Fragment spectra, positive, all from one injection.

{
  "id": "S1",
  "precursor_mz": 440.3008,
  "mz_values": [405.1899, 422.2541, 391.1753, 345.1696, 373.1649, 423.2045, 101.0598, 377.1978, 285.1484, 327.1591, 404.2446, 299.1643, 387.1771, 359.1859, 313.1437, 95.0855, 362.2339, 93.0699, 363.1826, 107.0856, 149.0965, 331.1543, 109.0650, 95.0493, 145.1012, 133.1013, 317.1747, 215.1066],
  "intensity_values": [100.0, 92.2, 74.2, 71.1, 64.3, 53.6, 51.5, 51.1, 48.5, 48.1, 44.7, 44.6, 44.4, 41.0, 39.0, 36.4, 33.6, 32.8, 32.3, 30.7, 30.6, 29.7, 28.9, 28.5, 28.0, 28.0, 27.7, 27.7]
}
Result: Best ion formula, uncertain: C24H42NO6+. Much of the strong signal is not assigned to this ion. RT = 480 s

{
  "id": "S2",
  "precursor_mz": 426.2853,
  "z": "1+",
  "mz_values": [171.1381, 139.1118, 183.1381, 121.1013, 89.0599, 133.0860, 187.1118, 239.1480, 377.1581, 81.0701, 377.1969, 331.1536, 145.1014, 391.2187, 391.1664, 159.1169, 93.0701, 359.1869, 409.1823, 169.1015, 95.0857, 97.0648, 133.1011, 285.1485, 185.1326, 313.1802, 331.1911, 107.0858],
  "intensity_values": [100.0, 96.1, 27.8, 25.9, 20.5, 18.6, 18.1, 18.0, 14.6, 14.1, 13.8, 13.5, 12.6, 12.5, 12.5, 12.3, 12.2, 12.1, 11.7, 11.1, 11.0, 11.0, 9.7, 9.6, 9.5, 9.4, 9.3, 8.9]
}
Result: Likely formula C23H36O6 ([M+NH4]+, ion C23H40NO6+). (p = 0.81). RT = 512 s.
Fragment ions: 81.0701 C6H9+; 93.0701 C7H9+; 95.0857 C7H11+; 97.0648 C6H9O+; 107.0858 C8H11+; 121.1013 C9H13+; 133.1011 C10H13+; 139.1118 C9H15O+; 145.1014 C11H13+; 159.1169 C12H15+; 169.1015 C13H13+; 171.1381 C10H19O2+; 183.1381 C11H19O2+; 185.1326 C14H17+; 187.1118 C13H15O+; 313.1802 C20H25O3+ (loss of C3H15NO3); 331.1911 C20H27O4+ (loss of C3H13NO2)

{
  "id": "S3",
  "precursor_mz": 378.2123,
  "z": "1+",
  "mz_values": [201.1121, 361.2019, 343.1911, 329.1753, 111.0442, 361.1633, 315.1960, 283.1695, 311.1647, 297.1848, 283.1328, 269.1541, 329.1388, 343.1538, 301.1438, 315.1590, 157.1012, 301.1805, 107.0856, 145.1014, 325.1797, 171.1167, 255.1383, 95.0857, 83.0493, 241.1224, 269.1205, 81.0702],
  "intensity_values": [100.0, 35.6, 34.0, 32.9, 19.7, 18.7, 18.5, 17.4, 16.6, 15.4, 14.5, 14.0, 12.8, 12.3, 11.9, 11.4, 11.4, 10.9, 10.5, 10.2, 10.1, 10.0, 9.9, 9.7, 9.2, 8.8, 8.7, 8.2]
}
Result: Likely formula C17H28O8 ([M+NH4]+, ion C17H32NO8+). Much of the strong signal is not assigned to this ion. RT = 548 s

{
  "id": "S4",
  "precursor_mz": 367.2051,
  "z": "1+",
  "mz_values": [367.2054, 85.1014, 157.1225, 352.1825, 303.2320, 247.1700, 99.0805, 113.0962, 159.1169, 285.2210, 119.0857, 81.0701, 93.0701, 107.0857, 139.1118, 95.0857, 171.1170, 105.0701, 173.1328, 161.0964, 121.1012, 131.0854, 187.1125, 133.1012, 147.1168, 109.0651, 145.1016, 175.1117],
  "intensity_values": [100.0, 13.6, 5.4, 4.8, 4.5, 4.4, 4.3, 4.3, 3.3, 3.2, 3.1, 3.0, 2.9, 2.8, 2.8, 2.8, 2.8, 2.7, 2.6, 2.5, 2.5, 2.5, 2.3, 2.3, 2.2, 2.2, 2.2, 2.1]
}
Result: Ranked ion formulas (unconfirmed): C19H31N2O3S+ (score 0.55, explains 90%). If right, neutral C19H30N2O3S, [M+H]+. If C19H31N2O3S+: peaks explained: 247.1700 C16H23O2+, 187.1125 C13H15O+, 175.1117 C12H15O+, 173.1328 C13H17+, 171.1170 C13H15+, 161.0964 C11H13O+, 159.1169 C12H15+, 157.1225 C9H17O2+, 147.1168 C11H15+, 145.1016 C11H13+, 139.1118 C9H15O+, 133.1012 C10H13+, 131.0854 C10H11+, 121.1012 C9H13+, 119.0857 C9H11+, 113.0962 C7H13O+, 109.0651 C7H9O+, 107.0857 C8H11+, 105.0701 C8H9+, 99.0805 C6H11O+, 95.0857 C7H11+, 93.0701 C7H9+, 85.1014 C6H13+, 81.0701 C6H9+. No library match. RT = 570 s

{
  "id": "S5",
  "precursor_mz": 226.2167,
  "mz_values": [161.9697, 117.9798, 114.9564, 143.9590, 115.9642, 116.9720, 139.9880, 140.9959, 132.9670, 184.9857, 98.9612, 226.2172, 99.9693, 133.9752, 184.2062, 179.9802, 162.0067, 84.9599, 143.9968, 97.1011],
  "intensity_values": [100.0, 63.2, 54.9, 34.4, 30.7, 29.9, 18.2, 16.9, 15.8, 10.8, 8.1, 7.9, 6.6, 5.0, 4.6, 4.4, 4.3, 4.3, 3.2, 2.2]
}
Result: Best ion formula, uncertain: C14H28NO+. The call may need more than this one scan. Much of the strong signal is not assigned to this ion. RT = 782 s

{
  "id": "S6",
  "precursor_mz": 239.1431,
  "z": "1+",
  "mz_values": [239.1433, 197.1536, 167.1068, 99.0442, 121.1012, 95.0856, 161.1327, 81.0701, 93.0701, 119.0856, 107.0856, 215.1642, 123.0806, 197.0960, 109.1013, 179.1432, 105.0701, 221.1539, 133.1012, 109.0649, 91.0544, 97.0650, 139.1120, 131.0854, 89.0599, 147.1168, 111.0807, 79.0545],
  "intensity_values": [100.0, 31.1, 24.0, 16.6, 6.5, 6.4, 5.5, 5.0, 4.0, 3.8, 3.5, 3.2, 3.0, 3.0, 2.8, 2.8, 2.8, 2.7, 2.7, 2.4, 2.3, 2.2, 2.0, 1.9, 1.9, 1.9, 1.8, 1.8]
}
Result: Composition C17H19O+; not identified further. A better scan would help confirm this. RT = 586 s

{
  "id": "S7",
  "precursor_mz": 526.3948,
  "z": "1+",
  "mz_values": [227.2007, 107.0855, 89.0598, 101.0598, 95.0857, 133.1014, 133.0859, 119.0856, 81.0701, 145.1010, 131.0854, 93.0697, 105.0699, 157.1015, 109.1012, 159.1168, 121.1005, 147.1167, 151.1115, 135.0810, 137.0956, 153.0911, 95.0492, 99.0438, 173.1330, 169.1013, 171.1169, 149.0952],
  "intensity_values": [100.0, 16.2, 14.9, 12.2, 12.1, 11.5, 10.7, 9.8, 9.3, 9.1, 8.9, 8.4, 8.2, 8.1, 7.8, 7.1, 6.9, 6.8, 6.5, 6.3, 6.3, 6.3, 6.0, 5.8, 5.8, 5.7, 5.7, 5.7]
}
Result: Best ion formula, uncertain: C26H56NO9+. A better scan would help confirm this. (p = 0.81). RT = 631 s.
Fragment ions: 81.0701 C6H9+; 89.0598 C4H9O2+; 93.0697 C7H9+; 95.0492 C6H7O+; 95.0857 C7H11+; 99.0438 C5H7O2+; 101.0598 C5H9O2+; 105.0699 C8H9+; 107.0855 C8H11+; 109.1012 C8H13+; 119.0856 C9H11+; 121.1005 C9H13+; 131.0854 C10H11+; 133.0859 C6H13O3+; 133.1014 C10H13+; 135.0810 C9H11O+; 137.0956 C9H13O+; 145.1010 C11H13+; 147.1167 C11H15+; 151.1115 C10H15O+; 153.0911 C9H13O2+; 157.1015 C12H13+; 159.1168 C12H15+; 169.1013 C13H13+; 171.1169 C13H15+; 173.1330 C13H17+; 227.2007 C14H27O2+

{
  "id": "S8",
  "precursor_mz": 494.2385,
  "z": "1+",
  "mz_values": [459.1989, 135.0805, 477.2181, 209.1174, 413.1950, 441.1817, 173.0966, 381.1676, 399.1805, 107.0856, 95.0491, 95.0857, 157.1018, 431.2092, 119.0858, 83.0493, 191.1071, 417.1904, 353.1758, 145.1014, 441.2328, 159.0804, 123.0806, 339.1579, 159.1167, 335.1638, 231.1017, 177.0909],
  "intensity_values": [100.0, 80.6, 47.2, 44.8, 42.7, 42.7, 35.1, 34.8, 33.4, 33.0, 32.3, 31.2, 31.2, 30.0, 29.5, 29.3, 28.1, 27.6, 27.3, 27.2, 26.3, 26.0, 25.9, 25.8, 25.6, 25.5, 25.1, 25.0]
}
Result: Best ion formula, uncertain: C25H36NO9+. (p = 0.64). RT = 433 s.
Fragment ions: 83.0493 C5H7O+; 95.0491 C6H7O+; 95.0857 C7H11+; 107.0856 C8H11+; 119.0858 C9H11+; 123.0806 C8H11O+; 135.0805 C9H11O+; 145.1014 C11H13+; 157.1018 C12H13+; 159.0804 C11H11O+; 159.1167 C12H15+; 173.0966 C12H13O+; 177.0909 C11H13O2+; 191.1071 C12H15O2+; 209.1174 C12H17O3+; 231.1017 C14H15O3+; 335.1638 C22H23O3+ (loss of C3H13NO6); 353.1758 C22H25O4+ (loss of C3H11NO5); 399.1805 C23H27O6+ (loss of C2H9NO3); 413.1950 C24H29O6+ (loss of CH7NO3); 417.1904 C23H29O7+ (loss of C2H7NO2)

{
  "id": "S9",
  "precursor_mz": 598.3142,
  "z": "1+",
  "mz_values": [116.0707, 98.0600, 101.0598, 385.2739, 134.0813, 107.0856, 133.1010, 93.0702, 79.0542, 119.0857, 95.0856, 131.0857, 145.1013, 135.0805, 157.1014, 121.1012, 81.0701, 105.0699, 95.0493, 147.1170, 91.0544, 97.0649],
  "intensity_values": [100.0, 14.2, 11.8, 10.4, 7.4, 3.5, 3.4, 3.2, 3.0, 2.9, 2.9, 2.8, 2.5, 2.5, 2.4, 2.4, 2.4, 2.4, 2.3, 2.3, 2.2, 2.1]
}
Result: Ranked ion formulas (unconfirmed): C30H49NO9P+ (score 0.79, explains 100%). If C30H49NO9P+: peaks explained: 385.2739 C25H37O3+, 134.0813 C5H12NO3+, 116.0707 C5H10NO2+, 101.0598 C5H9O2+, 98.0600 C5H8NO+. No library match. RT = 592 s

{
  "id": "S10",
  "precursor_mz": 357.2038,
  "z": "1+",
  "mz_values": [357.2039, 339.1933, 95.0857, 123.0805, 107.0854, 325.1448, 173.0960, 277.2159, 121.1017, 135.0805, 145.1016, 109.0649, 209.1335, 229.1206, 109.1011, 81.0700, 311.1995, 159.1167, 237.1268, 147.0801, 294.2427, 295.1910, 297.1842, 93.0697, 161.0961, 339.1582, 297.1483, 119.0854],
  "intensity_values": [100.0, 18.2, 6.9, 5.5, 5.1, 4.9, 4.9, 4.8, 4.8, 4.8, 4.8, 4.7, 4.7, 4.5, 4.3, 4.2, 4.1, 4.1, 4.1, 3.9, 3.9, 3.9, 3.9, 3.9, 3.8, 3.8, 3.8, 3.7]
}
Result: Likely formula C20H30O4 ([M+Na]+, ion C20H30NaO4+). (p = 0.81). RT = 552 s.
Fragment ions: 81.0700 C6H9+; 93.0697 C7H9+; 95.0857 C7H11+; 107.0854 C8H11+; 109.0649 C7H9O+; 109.1011 C8H13+; 119.0854 C9H11+; 121.1017 C9H13+; 123.0805 C8H11O+; 135.0805 C9H11O+; 145.1016 C11H13+; 147.0801 C10H11O+; 159.1167 C12H15+ (loss of C8H15NaO4); 161.0961 C11H13O+ (loss of C9H17NaO3); 173.0960 C12H13O+ (loss of C8H17NaO3); 229.1206 C13H18NaO2+ (loss of C7H12O2); 237.1268 C17H17O+ (loss of C3H13NaO3); 277.2159 C18H29O2+ (loss of C2HNaO2); 295.1910 C17H27O4+ (loss of C3H3Na); 297.1842 C20H25O2+ (loss of H5NaO2); 339.1933 C20H28NaO3+ (loss of H2O); 357.2039 C20H30NaO4+ precursor

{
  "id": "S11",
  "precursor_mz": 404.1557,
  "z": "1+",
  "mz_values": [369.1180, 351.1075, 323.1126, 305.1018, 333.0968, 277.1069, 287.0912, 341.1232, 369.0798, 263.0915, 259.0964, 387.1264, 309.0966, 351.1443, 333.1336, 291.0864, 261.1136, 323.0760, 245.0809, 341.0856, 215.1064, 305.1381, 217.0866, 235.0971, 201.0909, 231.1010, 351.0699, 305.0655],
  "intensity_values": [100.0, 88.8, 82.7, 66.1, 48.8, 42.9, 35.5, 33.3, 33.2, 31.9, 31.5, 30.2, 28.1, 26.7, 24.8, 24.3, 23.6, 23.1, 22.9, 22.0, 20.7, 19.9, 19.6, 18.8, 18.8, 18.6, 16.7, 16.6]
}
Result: Neutral losses: H2O + NH3 to 369.1180. Ranked ion formulas (unconfirmed): C17H26NO10+ (score 0.78, explains 75%). If right, neutral C17H22O10, [M+NH4]+. If C17H26NO10+: assigned ions: 369.1180 C17H21O9+, 351.1075 C17H19O8+, 341.1232 C16H21O8+, 333.0968 C17H17O7+, 323.1126 C16H19O7+, 323.0760 C15H15O8+, 309.0966 C15H17O7+, 305.1018 C16H17O6+, 305.0655 C15H13O7+, 291.0864 C15H15O6+, 287.0912 C16H15O5+, 277.1069 C15H17O5+, 263.0915 C14H15O5+, 259.0964 C15H15O4+, 245.0809 C14H13O4+, 235.0971 C13H15O4+, 231.1010 C14H15O3+, 217.0866 C13H13O3+, 215.1064 C14H15O2+, 201.0909 C13H13O2+. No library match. RT = 167 s

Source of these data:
Source given for the study: Ocean Environmental Samples
MS platform: Q Exactive
Run details: method: Q Exactive
Study: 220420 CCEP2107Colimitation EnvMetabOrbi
